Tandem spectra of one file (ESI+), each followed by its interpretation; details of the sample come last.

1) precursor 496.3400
147.0925:10 157.0238:7 184.0717:100[C9H12O4+•] 185.0806:11[C9H13O4+] 191.0201:6 194.8987:7 197.9757:6 261.0654:10 280.0164:7 302.0052:7 308.1478:17 309.1483:22 313.2765:8 327.1689:15 327.1978:11 327.3344:9 328.1710:11 333.9355:9 339.0389:8 341.1776:9 353.8166:7 357.1135:6 383.4542:6 407.0648:7 409.2608:7 411.6846:7 432.8504:7 478.3417:7
Interpretation: Ion formula probably C24H51NO7P+. Class: Glycerophospholipids. Estimated probability 0.90. RT 7.9 min.

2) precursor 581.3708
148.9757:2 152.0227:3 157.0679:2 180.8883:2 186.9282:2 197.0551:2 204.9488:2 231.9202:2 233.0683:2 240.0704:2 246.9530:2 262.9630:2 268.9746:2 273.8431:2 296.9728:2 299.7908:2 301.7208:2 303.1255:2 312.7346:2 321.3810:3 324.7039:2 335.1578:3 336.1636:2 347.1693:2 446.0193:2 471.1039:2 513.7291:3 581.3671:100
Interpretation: Ion formula probably C30H54NaO9+. This ion alone may not settle the call. RT 8.4 min.

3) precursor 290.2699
146.9687:11 147.9830:19 152.0711:6 160.9970:6 165.9881:6 169.0217:6 170.9891:6 172.8614:10 174.9693:7 175.8894:6 178.0774:8 189.8810:9 198.0319:7 198.9627:7 200.8615:7 208.8881:10 209.0673:7 209.8876:10 213.0689:7 217.0005:8 239.9023:7 240.9018:6 242.2467:100[C15H32NO+ (loss of CH4O2)] 243.2517:13 244.2550:10 272.2586:7[C16H34NO2+ (loss of H2O)] 274.2096:6 290.2694:8[C16H36NO3+ (precursor)]
Interpretation: Ion formula probably C16H36NO3+. Estimated probability 0.57. RT 6.2 min.

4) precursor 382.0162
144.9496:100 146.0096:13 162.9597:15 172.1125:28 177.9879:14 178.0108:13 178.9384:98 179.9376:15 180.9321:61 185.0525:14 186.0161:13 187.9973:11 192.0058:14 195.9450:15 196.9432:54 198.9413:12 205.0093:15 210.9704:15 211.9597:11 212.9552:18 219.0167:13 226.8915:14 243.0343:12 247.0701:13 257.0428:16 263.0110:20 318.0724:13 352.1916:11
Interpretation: Mass differences fit C8H13NO5 to 178.9384. By mass alone: 172.1125 C12H14N+. No confident formula. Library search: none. RT 9.6 min.

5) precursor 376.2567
174.8818:7 191.1121:6 203.0652:7 208.1472:10 209.1284:58[C11H17N2O2+] 209.1577:26 210.1244:12[C10H16N3O2+] 218.1288:14[C12H16N3O+] 218.9006:7 226.8571:7 230.9932:7 237.8961:5 248.0670:6 256.8794:6 274.9189:6 275.1742:34[C16H23N2O2+] 276.2145:6 292.2022:66[C16H26N3O2+ (loss of C5H8O)] 293.1907:32 293.2159:32 294.2060:6[C17H28NO3+ (loss of C4H6N2)] 302.1844:69[C17H24N3O2+ (loss of C4H10O)] 302.2237:14 303.1826:27[C18H25NO3+•] 314.8236:7 334.2326:6 346.8018:7 376.2568:100[C21H34N3O3+ (precursor)]
Interpretation: Ion formula probably C21H34N3O3+. This scan alone may not settle the call. Estimated probability 0.72. RT 6.7 min.
Candidates for C21H33N3O3 [M+H]+, with the chance of each: 28% CC(C)(C)C(=O)Nc1cc(NC(=O)C(C)(C)C)cc(NC(=O)C(C)(C)C)c1; 72% not listed

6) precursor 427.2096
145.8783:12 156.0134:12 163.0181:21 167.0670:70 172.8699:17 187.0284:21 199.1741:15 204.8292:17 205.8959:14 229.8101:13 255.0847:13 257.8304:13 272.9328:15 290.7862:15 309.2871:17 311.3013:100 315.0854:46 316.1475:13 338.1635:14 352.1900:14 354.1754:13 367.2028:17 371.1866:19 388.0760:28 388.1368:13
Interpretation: Ion formula probably C23H32NaO6+. Much of the strong signal is not assigned to this ion. RT 9.1 min.

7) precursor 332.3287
144.8696:4 148.8810:5 150.9884:4 172.8650:6 173.0017:4 174.1293:4 178.9177:6 188.9134:5 190.8709:15 190.9828:4 193.9993:4 200.8292:4 200.8940:5 201.9432:5 204.8734:5 205.0199:4 205.9822:5 208.8808:7 210.1478:5 215.8151:6 225.8382:4 239.1380:5 240.2672:100[C16H34N+ (loss of C7H8)] 241.2744:18 243.7841:4 254.8925:4 272.8767:6 332.3279:25[C23H42N+ (precursor)]
Interpretation: Tentatively Benzyl-dimethyl-tetradecylammonium, CCCCCCCCCCCCCC[N+](C)(C)Cc1ccccc1 or a related isomer (C23H42N, [M]+). Class: Benzene and substituted derivatives. This scan alone may not settle the call. Estimated probability 0.50. RT 8.3 min.
Candidates for C23H42N [M]+, with the chance of each: 50% Benzyl-dimethyl-tetradecylammonium, CCCCCCCCCCCCCC[N+](C)(C)Cc1ccccc1; 50% not listed

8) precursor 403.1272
145.9903:11 149.0573:100[C7H10NaO2+] 149.0941:7 150.0640:10 165.0397:7 168.9955:8 172.9799:8 181.0769:9[C12H9N2+] 185.0616:10 190.8821:9 193.9203:12 205.0194:8 205.0789:7 213.9048:8 223.8722:7 233.0550:7[C11H9N2O4+] 239.0068:10 241.1236:36[C16H17O2+] 246.8025:7 258.2454:8 259.1325:23 267.9880:7 271.3392:7 273.8027:9 281.0415:7[C14H10NaO5+] 289.7977:7 305.8614:7 320.3662:7
Interpretation: Ion formula probably C21H20N2NaO5+. Estimated probability 0.54. RT 7.3 min.

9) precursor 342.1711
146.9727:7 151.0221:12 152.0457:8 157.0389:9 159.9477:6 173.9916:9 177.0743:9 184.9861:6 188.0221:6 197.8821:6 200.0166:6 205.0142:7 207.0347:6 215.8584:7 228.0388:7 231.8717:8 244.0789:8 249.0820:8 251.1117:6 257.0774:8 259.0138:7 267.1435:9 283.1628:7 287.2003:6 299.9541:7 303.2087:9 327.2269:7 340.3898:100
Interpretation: Ion formula probably C20H24NO4+. This scan alone may not settle the call. Much of the strong signal is not assigned to this ion. RT 9.8 min.

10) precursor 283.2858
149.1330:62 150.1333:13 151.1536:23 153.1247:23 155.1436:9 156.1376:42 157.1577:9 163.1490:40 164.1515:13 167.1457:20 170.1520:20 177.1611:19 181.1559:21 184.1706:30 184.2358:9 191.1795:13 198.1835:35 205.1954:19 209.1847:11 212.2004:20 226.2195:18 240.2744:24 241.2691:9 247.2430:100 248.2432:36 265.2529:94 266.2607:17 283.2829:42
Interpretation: No confident formula. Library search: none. RT 11.3 min.

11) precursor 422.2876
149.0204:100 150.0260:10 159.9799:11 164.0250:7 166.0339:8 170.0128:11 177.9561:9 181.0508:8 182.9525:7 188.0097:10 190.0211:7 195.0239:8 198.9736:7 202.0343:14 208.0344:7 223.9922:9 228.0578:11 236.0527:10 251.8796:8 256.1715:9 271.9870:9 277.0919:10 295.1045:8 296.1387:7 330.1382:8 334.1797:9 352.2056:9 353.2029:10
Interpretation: Ion formula probably C24H40NO5+. This scan alone may not settle the call. Much of the strong signal is not assigned to this ion. RT 10.3 min.

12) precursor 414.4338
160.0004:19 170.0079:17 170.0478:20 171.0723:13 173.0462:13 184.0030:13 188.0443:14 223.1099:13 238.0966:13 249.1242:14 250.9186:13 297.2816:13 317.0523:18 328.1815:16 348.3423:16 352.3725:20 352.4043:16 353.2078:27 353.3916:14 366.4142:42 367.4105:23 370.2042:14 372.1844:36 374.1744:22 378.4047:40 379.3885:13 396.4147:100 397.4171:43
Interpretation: Ion formula probably C26H56NO2+. This scan alone may not settle the call. Much of the strong signal is not assigned to this ion. RT 10.3 min.

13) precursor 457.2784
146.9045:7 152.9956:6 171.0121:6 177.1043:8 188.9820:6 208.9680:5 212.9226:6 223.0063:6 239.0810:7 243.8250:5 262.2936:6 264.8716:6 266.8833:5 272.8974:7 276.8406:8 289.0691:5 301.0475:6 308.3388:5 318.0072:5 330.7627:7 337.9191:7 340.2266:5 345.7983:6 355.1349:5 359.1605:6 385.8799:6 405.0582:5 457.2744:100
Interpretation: Ion formula probably C22H42NaO8+. This ion alone may not settle the call. RT 8.2 min.

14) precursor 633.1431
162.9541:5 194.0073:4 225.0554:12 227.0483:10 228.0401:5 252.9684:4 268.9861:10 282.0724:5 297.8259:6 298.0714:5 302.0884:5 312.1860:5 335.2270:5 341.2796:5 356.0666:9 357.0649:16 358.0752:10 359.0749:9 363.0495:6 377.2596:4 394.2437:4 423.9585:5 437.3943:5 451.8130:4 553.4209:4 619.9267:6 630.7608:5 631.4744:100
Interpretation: Ion formula probably C27H30NaO16+. RT 11.5 min.

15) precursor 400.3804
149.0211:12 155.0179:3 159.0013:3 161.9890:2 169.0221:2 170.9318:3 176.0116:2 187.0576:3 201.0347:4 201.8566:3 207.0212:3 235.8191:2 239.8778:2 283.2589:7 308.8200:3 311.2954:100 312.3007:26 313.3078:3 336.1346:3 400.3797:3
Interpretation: Candidate ion formulas, none certain: C24H50NO3+, score 0.45. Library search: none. RT 9.1 min.

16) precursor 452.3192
145.1206:20 155.0710:100[C8H11O3+] 156.0801:9[C11H10N+] 157.0873:9 163.1320:35[C8H19O3+] 172.8737:9 173.0781:21 198.8937:7 200.8682:7 208.9414:8 217.1150:12 241.2880:7[C17H37+] 241.8687:8 255.1491:14 256.1567:7 257.0839:8 261.1354:9 268.1055:7 289.0467:7 299.9158:7 304.9809:7 317.1881:13 323.8832:7 336.1358:8 345.1874:8 376.3000:8 376.9987:8 450.2937:8
Interpretation: Ion formula probably C22H46NO8+. This scan alone may not settle the call. Estimated probability 0.72. RT 8.2 min.
Candidates for C22H42O8 [M+NH4]+, with the chance of each: 19% CCCCCCCCCCCC(=O)OCC(O)C1OCC(OCCO)C1OCCO; 14% Bis[2-(2-butoxyethoxy)ethyl] hexandioate, CCCCOCCOCCOC(=O)CCCCC(=O)OCCOCCOCCCC; 67% not listed

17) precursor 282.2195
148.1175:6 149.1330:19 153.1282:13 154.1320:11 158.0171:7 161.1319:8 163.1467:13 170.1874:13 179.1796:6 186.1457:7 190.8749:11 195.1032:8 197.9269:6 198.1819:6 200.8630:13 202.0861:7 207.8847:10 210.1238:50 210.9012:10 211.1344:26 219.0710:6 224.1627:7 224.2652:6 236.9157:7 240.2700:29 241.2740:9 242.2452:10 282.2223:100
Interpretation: By mass alone: 161.1319 C12H17+, 153.1282 C10H17O+, 149.1330 C11H17+. No confident formula. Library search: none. RT 10.6 min.

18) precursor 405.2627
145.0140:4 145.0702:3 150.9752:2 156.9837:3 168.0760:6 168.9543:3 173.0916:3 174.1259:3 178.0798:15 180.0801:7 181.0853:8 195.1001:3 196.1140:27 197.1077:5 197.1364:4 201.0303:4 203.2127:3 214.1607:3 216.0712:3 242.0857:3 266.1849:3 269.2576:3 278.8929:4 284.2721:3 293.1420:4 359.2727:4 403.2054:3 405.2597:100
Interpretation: By mass alone: 173.0916 C7H13N2O3+, 145.0140 C5H5O5+. No confident formula. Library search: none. RT 11.7 min.

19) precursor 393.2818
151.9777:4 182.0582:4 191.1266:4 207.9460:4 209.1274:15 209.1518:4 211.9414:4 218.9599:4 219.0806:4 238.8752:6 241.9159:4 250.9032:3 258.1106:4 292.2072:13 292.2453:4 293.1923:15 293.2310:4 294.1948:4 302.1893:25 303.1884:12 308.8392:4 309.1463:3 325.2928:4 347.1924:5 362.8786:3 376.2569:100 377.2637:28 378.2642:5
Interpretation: No confident formula. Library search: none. RT 6.7 min.

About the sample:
Run details: method: Bruker compact qTOF, 90% methanol; medium: 10% cheese curd agar; run type: medium control; extract: acetonitrile
Project: 20200311 Pseudomonas psychrophila sp JB418 MS2
